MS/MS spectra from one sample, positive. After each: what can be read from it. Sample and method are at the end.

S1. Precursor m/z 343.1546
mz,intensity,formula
79.054,2,
83.086,2,
97.032,2,
105.033,31,C7H5O+
107.086,2,
133.085,1,
135.052,2,
136.046,1,
139.043,1,
146.095,1,
163.076,100,C10H11O2+ (C10H12O3 lost)
164.079,14,
174.105,1,
178.943,2,
193.097,1,
206.133,2,
215.178,2,
298.979,4,
301.929,1,
322.995,2,
325.277,2,
341.348,2,
Likely Di(propylene glycol) dibenzoate, CC(COCC(C)OC(=O)c1ccccc1)OC(=O)c1ccccc1 or a close isomer (C20H22O5, [M+H]+). Retention 286 s.
Ranked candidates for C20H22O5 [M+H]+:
Di(propylene glycol) dibenzoate, CC(COCC(C)OC(=O)c1ccccc1)OC(=O)c1ccccc1, p=30%
2-(2-benzoyloxypropoxy)propyl benzoate, CC(COC(=O)c1ccccc1)OCC(C)OC(=O)c1ccccc1, p=11%
3-(3-benzoyloxypropoxy)propyl benzoate, O=C(OCCCOCCCOC(=O)c1ccccc1)c1ccccc1, p=10%
2-(1-benzoyloxypropan-2-yloxy)propyl benzoate, CC(COC(=O)c1ccccc1)OC(C)COC(=O)c1ccccc1, p=9%
something else, p=40%

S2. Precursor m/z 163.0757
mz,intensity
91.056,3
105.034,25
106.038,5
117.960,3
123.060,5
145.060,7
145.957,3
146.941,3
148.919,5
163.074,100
Likely formula C10H10O2 ([M+H]+, ion C10H11O2+). Retention 291 s.

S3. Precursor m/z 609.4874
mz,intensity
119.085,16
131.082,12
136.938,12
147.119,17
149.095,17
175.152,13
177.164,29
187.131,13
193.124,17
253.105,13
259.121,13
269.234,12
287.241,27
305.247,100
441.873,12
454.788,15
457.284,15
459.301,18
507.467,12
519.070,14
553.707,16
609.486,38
Ion formula probably C40H65O4+. Much of the strong signal is not assigned to this ion. Retention 424 s.

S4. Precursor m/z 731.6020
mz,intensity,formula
86.105,1,
97.064,1,
124.997,3,
184.073,100,C5H15NO4P+
185.076,7,
339.286,2,
466.325,1,
729.573,2,
731.605,29,precursor
Ion formula C41H84N2O6P+; adduct and structure open. A better scan would help confirm this. Retention 510 s.

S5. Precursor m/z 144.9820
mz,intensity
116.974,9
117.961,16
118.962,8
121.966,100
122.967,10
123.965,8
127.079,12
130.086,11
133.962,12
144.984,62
Likely inorganic or metal-containing ion. Retention 284 s.

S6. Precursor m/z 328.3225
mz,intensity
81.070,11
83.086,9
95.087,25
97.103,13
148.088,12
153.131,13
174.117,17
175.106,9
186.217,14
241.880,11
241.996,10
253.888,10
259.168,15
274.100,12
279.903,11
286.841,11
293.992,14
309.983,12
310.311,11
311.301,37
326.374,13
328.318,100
Low-mass fragments fit 83.086 C6H11+, 81.070 C6H9+. Retention 435 s.

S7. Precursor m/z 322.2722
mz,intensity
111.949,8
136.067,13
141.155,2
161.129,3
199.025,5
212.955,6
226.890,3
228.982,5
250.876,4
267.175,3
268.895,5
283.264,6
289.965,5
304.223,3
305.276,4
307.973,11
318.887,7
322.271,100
Ion formula C18H37NNaO2+; adduct and structure open. Another ion of the same compound would help confirm this. Retention 355 s.

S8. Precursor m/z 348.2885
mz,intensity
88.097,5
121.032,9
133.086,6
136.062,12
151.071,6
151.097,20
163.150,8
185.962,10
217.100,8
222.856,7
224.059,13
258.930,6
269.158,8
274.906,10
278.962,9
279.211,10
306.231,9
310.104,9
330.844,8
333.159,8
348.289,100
Ion formula probably C20H39NNaO2+. Another ion of the same compound would help confirm this. Retention 377 s.

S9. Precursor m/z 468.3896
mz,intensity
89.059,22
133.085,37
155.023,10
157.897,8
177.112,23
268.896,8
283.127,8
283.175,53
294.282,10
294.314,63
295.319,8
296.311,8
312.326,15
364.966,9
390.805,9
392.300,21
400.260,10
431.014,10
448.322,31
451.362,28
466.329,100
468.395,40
Likely formula C24H50O7 ([M+NH4]+, ion C24H54NO7+). Retention 333 s.

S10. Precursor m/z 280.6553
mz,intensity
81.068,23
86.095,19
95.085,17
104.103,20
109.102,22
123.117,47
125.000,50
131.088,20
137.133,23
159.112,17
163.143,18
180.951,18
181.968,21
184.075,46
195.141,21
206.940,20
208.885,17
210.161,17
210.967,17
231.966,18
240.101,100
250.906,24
Unassigned. Retention 269 s.

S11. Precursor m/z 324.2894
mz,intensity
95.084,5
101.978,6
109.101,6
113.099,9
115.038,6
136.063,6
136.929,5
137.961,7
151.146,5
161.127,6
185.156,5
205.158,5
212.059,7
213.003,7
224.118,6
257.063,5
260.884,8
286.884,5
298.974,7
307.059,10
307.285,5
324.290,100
Ion formula probably C20H38NO2+. Retention 328 s.

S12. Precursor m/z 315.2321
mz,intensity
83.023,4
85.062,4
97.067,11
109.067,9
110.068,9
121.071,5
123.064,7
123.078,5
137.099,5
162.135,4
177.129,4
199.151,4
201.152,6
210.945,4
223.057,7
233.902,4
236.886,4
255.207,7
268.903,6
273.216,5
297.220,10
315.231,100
Ion formula probably C21H31O2+. Retention 238 s.

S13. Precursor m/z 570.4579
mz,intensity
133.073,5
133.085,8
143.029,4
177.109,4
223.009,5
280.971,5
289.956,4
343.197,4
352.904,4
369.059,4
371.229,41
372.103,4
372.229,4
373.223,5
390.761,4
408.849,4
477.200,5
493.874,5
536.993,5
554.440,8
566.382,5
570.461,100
Ion formula probably C29H64NO9+. Retention 369 s.

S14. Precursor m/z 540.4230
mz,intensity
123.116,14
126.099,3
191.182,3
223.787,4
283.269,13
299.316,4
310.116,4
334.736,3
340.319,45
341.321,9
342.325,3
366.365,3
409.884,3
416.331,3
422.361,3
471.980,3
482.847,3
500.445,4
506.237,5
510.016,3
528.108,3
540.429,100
Ion formula probably C31H58NO6+. A better scan would help confirm this. Retention 343 s.

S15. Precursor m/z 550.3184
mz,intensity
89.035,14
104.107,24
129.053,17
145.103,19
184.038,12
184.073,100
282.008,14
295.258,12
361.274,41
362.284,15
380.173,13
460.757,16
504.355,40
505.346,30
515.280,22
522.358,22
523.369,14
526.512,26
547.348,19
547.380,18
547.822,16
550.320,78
Mass differences fit H2O + NH3 to 515.280. Low-mass fragments fit 104.107 C5H14NO+. Often a marker: 104.107 (choline); isomers are possible. Retention 280 s.

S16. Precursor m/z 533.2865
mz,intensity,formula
81.070,11,C6H9+
97.878,11,
106.075,8,
124.016,11,C6H4O3+•
143.084,10,
173.024,20,
175.148,9,C13H19+
189.081,8,
203.180,20,C15H23+
229.047,13,C6H14O7P+
244.221,9,
255.208,8,
269.225,15,
270.223,12,
287.237,26,C20H31O+
361.273,100,C23H37O3+ (C3H9O6P lost)
362.271,14,
389.300,11,
490.195,10,
515.274,16,
530.335,9,
531.343,14,
A weak lead: LPG 20:4, C26H45O9P, [M+H]+. Retention 281 s.

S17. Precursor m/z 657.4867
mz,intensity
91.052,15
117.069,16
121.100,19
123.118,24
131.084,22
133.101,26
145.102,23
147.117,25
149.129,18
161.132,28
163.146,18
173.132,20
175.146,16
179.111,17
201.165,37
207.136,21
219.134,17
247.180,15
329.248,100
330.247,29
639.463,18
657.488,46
Ion formula probably C44H65O4+. Retention 413 s.

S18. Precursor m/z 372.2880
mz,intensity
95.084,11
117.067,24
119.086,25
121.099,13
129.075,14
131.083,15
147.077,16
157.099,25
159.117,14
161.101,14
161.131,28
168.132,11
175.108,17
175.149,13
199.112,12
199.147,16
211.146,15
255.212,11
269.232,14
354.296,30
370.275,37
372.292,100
Low-mass fragments fit 159.117 C12H15+, 119.086 C9H11+. Retention 330 s.

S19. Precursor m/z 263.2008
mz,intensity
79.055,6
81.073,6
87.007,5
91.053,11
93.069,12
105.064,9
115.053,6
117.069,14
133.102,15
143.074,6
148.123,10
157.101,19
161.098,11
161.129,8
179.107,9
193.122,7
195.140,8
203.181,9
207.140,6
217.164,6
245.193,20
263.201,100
Ion formula C17H27O2+; adduct and structure open. Retention 228 s.

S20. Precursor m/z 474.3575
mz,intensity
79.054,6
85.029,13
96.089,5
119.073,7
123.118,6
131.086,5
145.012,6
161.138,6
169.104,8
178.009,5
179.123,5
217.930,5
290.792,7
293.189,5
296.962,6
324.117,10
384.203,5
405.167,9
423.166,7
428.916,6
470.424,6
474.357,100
Ion formula probably C29H48NO4+. Retention 282 s.

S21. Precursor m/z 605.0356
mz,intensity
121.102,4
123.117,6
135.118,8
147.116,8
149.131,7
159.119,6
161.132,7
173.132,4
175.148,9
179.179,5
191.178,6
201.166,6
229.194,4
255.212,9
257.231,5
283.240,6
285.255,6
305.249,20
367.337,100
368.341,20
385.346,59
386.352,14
Low-mass fragments fit 161.132 C12H17+, 123.117 C9H15+. Retention 421 s.

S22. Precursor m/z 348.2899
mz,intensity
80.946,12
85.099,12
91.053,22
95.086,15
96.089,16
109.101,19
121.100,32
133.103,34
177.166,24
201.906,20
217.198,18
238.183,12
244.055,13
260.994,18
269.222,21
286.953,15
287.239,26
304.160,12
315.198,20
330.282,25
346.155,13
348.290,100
Ion formula C22H38NO2+; adduct and structure open. Retention 332 s.

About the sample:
Source: Mus musculus
Acquired on: maXis
Title: CalTech murine model autism study
